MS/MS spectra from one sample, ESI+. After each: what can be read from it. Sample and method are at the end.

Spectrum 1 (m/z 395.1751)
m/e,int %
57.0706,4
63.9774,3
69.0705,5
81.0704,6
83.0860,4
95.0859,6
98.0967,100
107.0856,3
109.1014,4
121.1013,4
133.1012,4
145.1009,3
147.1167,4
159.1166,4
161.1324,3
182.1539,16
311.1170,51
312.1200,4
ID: Low-mass fragments fit 98.0967 C6H12N+, 95.0859 C7H11+, 81.0704 C6H9+. Formula: undetermined. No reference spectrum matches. Eluted at 7.5 min.

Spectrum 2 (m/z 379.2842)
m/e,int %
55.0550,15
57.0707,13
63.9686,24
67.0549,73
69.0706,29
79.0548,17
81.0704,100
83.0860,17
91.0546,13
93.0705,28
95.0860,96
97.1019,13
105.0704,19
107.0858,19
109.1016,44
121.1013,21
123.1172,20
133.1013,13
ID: Low-mass fragments fit 133.1013 C10H13+, 123.1172 C9H15+, 109.1016 C8H13+, 107.0858 C8H11+, 105.0704 C8H9+, 97.1019 C7H13+, 95.0860 C7H11+, 93.0705 C7H9+, 91.0546 C7H7+, 83.0860 C6H11+, 81.0704 C6H9+, 79.0548 C6H7+. Formula: undetermined. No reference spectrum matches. Eluted at 7.5 min.

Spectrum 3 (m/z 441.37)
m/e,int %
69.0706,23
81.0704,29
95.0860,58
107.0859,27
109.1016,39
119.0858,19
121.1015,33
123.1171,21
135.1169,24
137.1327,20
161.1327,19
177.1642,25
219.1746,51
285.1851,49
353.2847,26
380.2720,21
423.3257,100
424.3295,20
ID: Low-mass fragments fit 161.1327 C12H17+, 137.1327 C10H17+, 135.1169 C10H15+, 123.1171 C9H15+, 119.0858 C9H11+, 109.1016 C8H13+, 107.0859 C8H11+, 95.0860 C7H11+, 81.0704 C6H9+. Formula: undetermined. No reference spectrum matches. Eluted at 7.5 min.

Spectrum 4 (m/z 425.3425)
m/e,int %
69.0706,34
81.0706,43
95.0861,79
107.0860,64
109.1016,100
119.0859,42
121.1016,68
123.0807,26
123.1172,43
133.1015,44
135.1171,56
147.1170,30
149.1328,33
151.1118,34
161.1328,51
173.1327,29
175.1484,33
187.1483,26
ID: Low-mass fragments fit 173.1327 C13H17+, 161.1328 C12H17+, 151.1118 C10H15O+, 149.1328 C11H17+, 147.1170 C11H15+, 135.1171 C10H15+, 133.1015 C10H13+, 123.1172 C9H15+, 123.0807 C8H11O+, 119.0859 C9H11+, 109.1016 C8H13+, 107.0860 C8H11+, 95.0861 C7H11+. Formula: undetermined. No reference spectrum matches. Eluted at 7.5 min.

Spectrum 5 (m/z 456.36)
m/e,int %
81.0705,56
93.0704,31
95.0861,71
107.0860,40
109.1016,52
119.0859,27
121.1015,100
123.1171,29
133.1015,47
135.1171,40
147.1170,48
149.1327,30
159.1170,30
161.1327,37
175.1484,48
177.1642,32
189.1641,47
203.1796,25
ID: Low-mass fragments fit 161.1327 C12H17+, 159.1170 C12H15+, 149.1327 C11H17+, 147.1170 C11H15+, 135.1171 C10H15+, 133.1015 C10H13+, 123.1171 C9H15+, 119.0859 C9H11+, 109.1016 C8H13+, 107.0860 C8H11+, 95.0861 C7H11+, 93.0704 C7H9+, 81.0705 C6H9+. Formula: undetermined. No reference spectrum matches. Eluted at 7.5 min.

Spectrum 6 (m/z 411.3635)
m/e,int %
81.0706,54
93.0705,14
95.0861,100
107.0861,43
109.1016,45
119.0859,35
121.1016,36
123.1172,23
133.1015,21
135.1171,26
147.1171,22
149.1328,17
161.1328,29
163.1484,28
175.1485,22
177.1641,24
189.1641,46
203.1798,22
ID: Low-mass fragments fit 163.1484 C12H19+, 161.1328 C12H17+, 149.1328 C11H17+, 147.1171 C11H15+, 135.1171 C10H15+, 133.1015 C10H13+, 123.1172 C9H15+, 119.0859 C9H11+, 109.1016 C8H13+, 107.0861 C8H11+, 95.0861 C7H11+, 93.0705 C7H9+. Formula: undetermined. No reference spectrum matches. Eluted at 7.5 min.

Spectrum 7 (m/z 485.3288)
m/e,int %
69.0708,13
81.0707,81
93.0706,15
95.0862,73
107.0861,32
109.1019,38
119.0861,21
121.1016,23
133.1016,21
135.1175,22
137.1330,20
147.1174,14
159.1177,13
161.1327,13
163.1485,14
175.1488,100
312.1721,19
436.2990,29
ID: Low-mass fragments fit 163.1485 C12H19+, 161.1327 C12H17+, 147.1174 C11H15+, 137.1330 C10H17+, 135.1175 C10H15+, 133.1016 C10H13+, 119.0861 C9H11+, 107.0861 C8H11+, 93.0706 C7H9+. Formula: undetermined. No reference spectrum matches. Eluted at 7.6 min.

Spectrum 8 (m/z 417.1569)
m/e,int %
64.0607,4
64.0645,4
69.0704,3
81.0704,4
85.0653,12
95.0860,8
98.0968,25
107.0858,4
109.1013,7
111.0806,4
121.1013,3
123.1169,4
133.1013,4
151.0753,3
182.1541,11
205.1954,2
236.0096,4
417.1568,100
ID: Low-mass fragments fit 133.1013 C10H13+, 123.1169 C9H15+, 111.0806 C7H11O+, 109.1013 C8H13+, 107.0858 C8H11+, 98.0968 C6H12N+, 95.0860 C7H11+, 85.0653 C5H9O+, 81.0704 C6H9+, 69.0704 C5H9+. Formula: undetermined. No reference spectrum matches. Eluted at 7.6 min.

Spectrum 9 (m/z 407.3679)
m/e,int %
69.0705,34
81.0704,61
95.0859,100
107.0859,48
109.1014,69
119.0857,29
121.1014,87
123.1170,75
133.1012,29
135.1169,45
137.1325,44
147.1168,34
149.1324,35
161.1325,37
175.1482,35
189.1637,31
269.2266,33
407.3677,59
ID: Low-mass fragments fit 161.1325 C12H17+, 149.1324 C11H17+, 147.1168 C11H15+, 137.1325 C10H17+, 135.1169 C10H15+, 133.1012 C10H13+, 123.1170 C9H15+, 119.0857 C9H11+, 109.1014 C8H13+, 107.0859 C8H11+, 95.0859 C7H11+, 81.0704 C6H9+, 69.0705 C5H9+. Formula: undetermined. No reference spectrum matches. Eluted at 7.6 min.

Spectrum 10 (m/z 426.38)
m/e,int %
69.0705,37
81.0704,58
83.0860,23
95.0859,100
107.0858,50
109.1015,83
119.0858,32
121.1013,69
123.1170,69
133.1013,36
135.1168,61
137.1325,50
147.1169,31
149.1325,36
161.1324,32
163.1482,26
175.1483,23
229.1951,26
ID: Low-mass fragments fit 163.1482 C12H19+, 161.1324 C12H17+, 149.1325 C11H17+, 147.1169 C11H15+, 137.1325 C10H17+, 135.1168 C10H15+, 133.1013 C10H13+, 123.1170 C9H15+, 119.0858 C9H11+, 109.1015 C8H13+, 107.0858 C8H11+, 95.0859 C7H11+, 83.0860 C6H11+, 81.0704 C6H9+, 69.0705 C5H9+. Formula: undetermined. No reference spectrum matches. Eluted at 7.6 min.

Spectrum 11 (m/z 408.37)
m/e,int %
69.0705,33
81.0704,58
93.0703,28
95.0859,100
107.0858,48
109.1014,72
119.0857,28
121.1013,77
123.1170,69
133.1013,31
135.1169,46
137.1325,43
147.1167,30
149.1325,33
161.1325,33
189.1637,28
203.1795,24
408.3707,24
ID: Ion formula probably C30H47+. What was isolated is the M+1 isotope of that ion. Eluted at 7.6 min.

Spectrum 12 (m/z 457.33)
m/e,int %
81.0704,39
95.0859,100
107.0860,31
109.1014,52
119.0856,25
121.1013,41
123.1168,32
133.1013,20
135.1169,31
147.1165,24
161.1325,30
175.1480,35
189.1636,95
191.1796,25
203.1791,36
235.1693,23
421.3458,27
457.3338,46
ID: Low-mass fragments fit 161.1325 C12H17+, 147.1165 C11H15+, 135.1169 C10H15+, 133.1013 C10H13+, 123.1168 C9H15+, 119.0856 C9H11+, 109.1014 C8H13+, 107.0860 C8H11+, 95.0859 C7H11+, 81.0704 C6H9+. Formula: undetermined. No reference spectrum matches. Eluted at 7.6 min.

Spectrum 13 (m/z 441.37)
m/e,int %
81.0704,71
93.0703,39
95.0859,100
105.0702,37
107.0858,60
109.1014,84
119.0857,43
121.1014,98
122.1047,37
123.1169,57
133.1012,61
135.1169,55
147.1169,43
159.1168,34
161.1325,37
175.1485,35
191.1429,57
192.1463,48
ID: Low-mass fragments fit 161.1325 C12H17+, 159.1168 C12H15+, 147.1169 C11H15+, 135.1169 C10H15+, 133.1012 C10H13+, 123.1169 C9H15+, 119.0857 C9H11+, 109.1014 C8H13+, 107.0858 C8H11+, 105.0702 C8H9+, 95.0859 C7H11+, 93.0703 C7H9+, 81.0704 C6H9+. Formula: undetermined. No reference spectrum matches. Eluted at 7.6 min.

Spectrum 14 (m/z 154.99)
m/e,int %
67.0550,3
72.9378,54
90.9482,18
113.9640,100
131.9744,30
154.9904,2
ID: Likely inorganic or metal-containing ion. Eluted at 7.6 min.

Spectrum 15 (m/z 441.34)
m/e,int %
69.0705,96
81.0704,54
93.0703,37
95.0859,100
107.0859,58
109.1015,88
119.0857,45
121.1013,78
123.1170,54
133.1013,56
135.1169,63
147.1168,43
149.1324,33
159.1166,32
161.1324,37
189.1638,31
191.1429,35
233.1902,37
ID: Low-mass fragments fit 161.1324 C12H17+, 159.1166 C12H15+, 149.1324 C11H17+, 147.1168 C11H15+, 135.1169 C10H15+, 133.1013 C10H13+, 123.1170 C9H15+, 119.0857 C9H11+, 109.1015 C8H13+, 107.0859 C8H11+, 95.0859 C7H11+, 93.0703 C7H9+, 81.0704 C6H9+, 69.0705 C5H9+. Formula: undetermined. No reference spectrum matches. Eluted at 7.6 min.

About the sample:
Source: Euphorbiaceae
Instrument: Q-Exactive Plus
Preparation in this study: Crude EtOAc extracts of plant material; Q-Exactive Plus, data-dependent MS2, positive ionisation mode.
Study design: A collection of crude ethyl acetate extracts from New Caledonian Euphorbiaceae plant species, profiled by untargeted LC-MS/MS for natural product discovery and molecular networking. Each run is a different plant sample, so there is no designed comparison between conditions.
Method: Q-Exactive Plus, ddMS2, positive mode
Extract: ethyl acetate
Material: plant crude extract
Setting: New Caledonia
Study: New Caledonian Euphorbiaceae part1
Accession: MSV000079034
